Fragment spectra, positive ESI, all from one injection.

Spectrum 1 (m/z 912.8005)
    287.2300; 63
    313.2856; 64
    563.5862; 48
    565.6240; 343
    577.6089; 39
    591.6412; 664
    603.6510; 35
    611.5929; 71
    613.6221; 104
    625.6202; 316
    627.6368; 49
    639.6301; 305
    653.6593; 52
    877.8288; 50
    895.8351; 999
Tentative composition C58H106NO6+. Observed at 70.8 min.

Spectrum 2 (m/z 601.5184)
    91.0539; 118 C7H7+
    93.0696; 326 C7H9+
    95.0853; 999 C7H11+
    97.1009; 260 C7H13+
    105.0697; 111 C8H9+
    107.0854; 292 C8H11+
    109.1010; 619 C8H13+
    111.1168; 88 C8H15+
    119.0855; 130 C9H11+
    121.1011; 478 C9H13+
    123.1168; 285 C9H15+
    133.1012; 179 C10H13+
    135.1169; 380 C10H15+
    137.1324; 130 C10H17+
    147.1169; 123 C11H15+
    149.1325; 215 C11H17+
    161.1324; 111 C12H17+
    163.1482; 144 C12H19+
    175.1481; 96 C13H19+
    263.2373; 79 C18H31O+
    289.2527; 106 C20H33O+
    601.5195; 200 C39H69O4+ precursor
Tentative composition C39H69O4+. Confidence 0.85. Observed at 70.8 min.

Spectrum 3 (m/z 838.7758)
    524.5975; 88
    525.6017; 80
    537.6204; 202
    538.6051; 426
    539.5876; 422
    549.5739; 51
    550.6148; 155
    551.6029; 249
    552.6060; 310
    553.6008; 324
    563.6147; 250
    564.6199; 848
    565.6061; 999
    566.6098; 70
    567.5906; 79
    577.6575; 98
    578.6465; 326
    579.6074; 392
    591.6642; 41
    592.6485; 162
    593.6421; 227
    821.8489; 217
Ion formula C52H102NO6+; adduct and structure open. What was isolated is the M+2 isotope of that ion. Observed at 70.8 min.

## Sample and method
Organism or sample type: Homo sapiens
Acquired on: LTQ Orbitrap Velos
Run details: treatment: MERS-CoV delta4b mutant infection; time: 12 hours; method: lipidomics, positive mode; material: Calu-3 2B4 cells
Study: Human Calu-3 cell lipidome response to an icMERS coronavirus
